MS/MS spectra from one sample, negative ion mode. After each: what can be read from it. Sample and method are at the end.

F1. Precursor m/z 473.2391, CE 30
INTENSE, > 25 %	59.0138 [C2H3O2-] 143.0710 [C7H11O3-]
MODERATE, 5–25 %	60.9487 87.0085 [C3H3O3-] 127.0392 [C6H7O3-] 167.8068
Ion formula probably C23H37O10-. This scan alone may not settle the call. The spectrum may be mixed. Retention 906 s.

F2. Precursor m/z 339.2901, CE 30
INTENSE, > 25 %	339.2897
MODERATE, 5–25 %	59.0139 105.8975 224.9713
Ion formula probably C21H39O3-. The spectrum may be mixed. Retention 904 s.

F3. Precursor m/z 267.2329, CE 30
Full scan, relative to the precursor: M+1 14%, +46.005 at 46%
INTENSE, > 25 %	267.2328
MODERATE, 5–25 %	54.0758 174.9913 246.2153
Ion formula probably C17H31O2-. May be an in-source fragment. Retention 904 s.

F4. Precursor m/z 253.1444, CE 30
INTENSE, > 25 %	209.1544 [C13H21O2- (loss of CO2)]
MODERATE, 5–25 %	118.8368
Likely formula C14H22O4 ([M-H]-, ion C14H21O4-). This scan alone may not settle the call. The spectrum may be mixed. Retention 903 s.
Possible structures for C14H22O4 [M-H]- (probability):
C=C1C(=O)OC(CCCCCCCC)C1C(=O)O (0.23)
4-methyl-2-octyl-5-oxo-2H-furan-3-carboxylic acid, CCCCCCCCC1OC(=O)C(C)=C1C(=O)O (0.05)
none of these (0.72)

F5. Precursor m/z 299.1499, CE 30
INTENSE, > 25 %	59.0139 [C2H3O2-] 87.0088 [C3H3O3-] 217.0019 299.1495 [C15H23O6- (precursor)]
MODERATE, 5–25 %	165.9511 200.0926 281.2145
Ion formula probably C15H23O6-. This scan alone may not settle the call. The spectrum may be mixed. Retention 904 s.

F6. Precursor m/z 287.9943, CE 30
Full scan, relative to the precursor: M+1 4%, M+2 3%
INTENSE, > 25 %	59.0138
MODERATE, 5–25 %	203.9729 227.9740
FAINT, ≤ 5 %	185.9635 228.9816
Neutral losses: C2H4O2 to 227.9740. Formula candidates: C6H11NO8PS- (score 0.40, explains 94%). Retention 905 s.

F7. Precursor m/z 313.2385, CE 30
INTENSE, > 25 %	59.0138 [C2H3O2-] 91.0222 313.2389 [C18H33O4- (precursor)]
MODERATE, 5–25 %	87.0087 [C3H3O3-] 182.1586 186.9091
Ion formula probably C18H33O4-. The spectrum may be mixed. Retention 906 s.

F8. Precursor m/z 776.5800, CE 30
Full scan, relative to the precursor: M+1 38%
INTENSE, > 25 %	281.2487 [C18H33O2-] 303.2331 [C20H31O2-]
MODERATE, 5–25 %	161.9519
Probably PC O-33:1, C41H82NO7P, as [M+HCOO]-. Retention 904 s.

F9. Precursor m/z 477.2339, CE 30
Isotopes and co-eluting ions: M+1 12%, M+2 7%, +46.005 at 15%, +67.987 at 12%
INTENSE, > 25 %	59.0139 [C2H3O2-] 73.0297 [C3H5O2-] 97.0663 [C6H9O-] 99.0458 [C5H7O2-] 113.0613 [C6H9O2-]
MODERATE, 5–25 %	57.0346 [C3H5O-] 244.7205 456.2724
Ion formula probably C22H37O11-. Retention 903 s.

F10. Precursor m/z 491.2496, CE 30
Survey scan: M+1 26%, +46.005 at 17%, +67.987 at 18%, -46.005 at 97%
INTENSE, > 25 %	59.0138 [C2H3O2-] 87.0085 [C3H3O3-] 143.0722 [C7H11O3-] 231.9681
Ion formula probably C23H39O11-. Retention 906 s.

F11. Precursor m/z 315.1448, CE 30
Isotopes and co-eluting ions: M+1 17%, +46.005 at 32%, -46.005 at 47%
INTENSE, > 25 %	59.0138 [C2H3O2-]
MODERATE, 5–25 %	71.9083 87.0089 [C3H3O3-] 283.8332 315.1437 [C15H23O7- (precursor)]
Ion formula probably C15H23O7-. This scan alone may not settle the call. Retention 904 s.

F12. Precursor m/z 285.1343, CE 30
INTENSE, > 25 %	59.0140 [C2H3O2-] 87.0087 [C3H3O3- (loss of C11H18O3)] 102.8549 230.7477 257.8859 267.1987
Ion formula probably C14H21O6-. This scan alone may not settle the call. The spectrum may be mixed. Retention 904 s.

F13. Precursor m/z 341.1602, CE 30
INTENSE, > 25 %	59.0140 [C2H3O2-] 65.8956 87.0088 [C3H3O3-] 223.9783 283.0893
Ion formula probably C17H25O7-. The spectrum may be mixed. Retention 903 s.

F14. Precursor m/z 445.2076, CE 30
INTENSE, > 25 %	59.0139 [C2H3O2-] 113.0609 [C6H9O2-]
MODERATE, 5–25 %	87.9079 111.0453 [C6H7O2-] 136.0400 143.8774
Ion formula probably C21H33O10-. The spectrum may be mixed. Retention 905 s.

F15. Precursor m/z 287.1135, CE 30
INTENSE, > 25 %	59.0138 [C2H3O2-]
MODERATE, 5–25 %	87.0089 [C3H3O3-] 185.9626 203.9739 227.9737 287.1151 [C13H19O7- (precursor)]
FAINT, ≤ 5 %	228.9829
Ion formula probably C13H19O7-. The spectrum may be mixed. Retention 904 s.

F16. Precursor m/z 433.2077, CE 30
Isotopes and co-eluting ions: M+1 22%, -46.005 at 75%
INTENSE, > 25 %	59.0139 [C2H3O2-] 87.0088 [C3H3O3-] 244.9759
MODERATE, 5–25 %	57.0348 [C3H5O-] 100.0972 295.7703 302.3529
Ion formula probably C20H33O10-. This scan alone may not settle the call. Retention 906 s.

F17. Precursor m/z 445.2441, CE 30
INTENSE, > 25 %	59.0140 [C2H3O2-]
MODERATE, 5–25 %	85.8782 163.8851 188.9312 445.2412 [C22H37O9- (precursor)]
Ion formula probably C22H37O9-. This scan alone may not settle the call. The spectrum may be mixed. Retention 903 s.

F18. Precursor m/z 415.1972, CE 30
INTENSE, > 25 %	59.0138 [C2H3O2-] 143.0717 [C7H11O3-]
MODERATE, 5–25 %	54.9804
Ion formula probably C20H31O9-. This scan alone may not settle the call. The spectrum may be mixed. Retention 906 s.

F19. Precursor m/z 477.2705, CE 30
INTENSE, > 25 %	57.0348 [C3H5O-] 59.0139 [C2H3O2-] 97.0659 [C6H9O-]
MODERATE, 5–25 %	65.9918 95.0505 [C6H7O-] 111.8784 121.0869 [C5H13O3-] 164.0606 367.0814
Ion formula probably C23H41O10-. Another ion of the same compound would help confirm this. The spectrum may be mixed. Retention 905 s.

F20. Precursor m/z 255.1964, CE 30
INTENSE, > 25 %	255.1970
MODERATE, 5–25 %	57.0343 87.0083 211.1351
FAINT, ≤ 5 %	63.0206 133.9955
The ion is C15H27O3-. The spectrum may be mixed. Retention 902 s.

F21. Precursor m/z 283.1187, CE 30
INTENSE, > 25 %	59.0135 [C2H3O2-] 81.0354 [C5H5O-] 83.0499 [C5H7O-] 99.0448 [C5H7O2- (loss of C9H12O4)] 239.1655
Ion formula probably C14H19O6-. The spectrum may be mixed. Retention 903 s.

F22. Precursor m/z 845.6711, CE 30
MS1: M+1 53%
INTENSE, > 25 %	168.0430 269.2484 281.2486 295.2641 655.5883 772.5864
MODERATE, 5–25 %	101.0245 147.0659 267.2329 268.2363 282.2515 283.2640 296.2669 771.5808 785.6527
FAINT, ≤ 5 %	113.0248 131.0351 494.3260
No confident match or formula. Retention 904 s.

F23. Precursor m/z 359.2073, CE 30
INTENSE, > 25 %	59.0138 [C2H3O2-]
MODERATE, 5–25 %	87.0088 [C3H3O3-] 87.0451 [C4H7O2-] 158.0475 213.1333
Ion formula probably C18H31O7-. The spectrum may be mixed. Retention 906 s.

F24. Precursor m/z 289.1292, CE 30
INTENSE, > 25 %	59.0139 [C2H3O2-]
MODERATE, 5–25 %	58.0060 60.0170 73.0298 [C3H5O2-] 87.0087 [C3H3O3-] 97.0659 [C6H9O- (loss of C7H12O6)] 101.0234 113.0608 [C6H9O2- (loss of C7H12O5)] 228.9764 285.1481 289.1287 [C13H21O7- (precursor)]
Ion formula probably C13H21O7-. The spectrum may be mixed. Retention 903 s.

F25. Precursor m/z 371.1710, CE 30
INTENSE, > 25 %	59.0139 [C2H3O2-] 87.0088 [C3H3O3-] 136.9402 337.2759
MODERATE, 5–25 %	71.0136 [C3H3O2-] 97.0659 [C6H9O-]
Ion formula probably C18H27O8-. The spectrum may be mixed. Retention 906 s.

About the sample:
Sample origin: Caenorhabditis elegans
Acquired on: Thermo Orbitrap ID-X Tribrid
Medium: NGM plates with OP50, 51 mM NaCl
Time: day 1 adult
Genotype: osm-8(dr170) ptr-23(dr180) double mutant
Material: whole worms (day 1 adults)
Method: negative mode lipidomics, C18
Sample: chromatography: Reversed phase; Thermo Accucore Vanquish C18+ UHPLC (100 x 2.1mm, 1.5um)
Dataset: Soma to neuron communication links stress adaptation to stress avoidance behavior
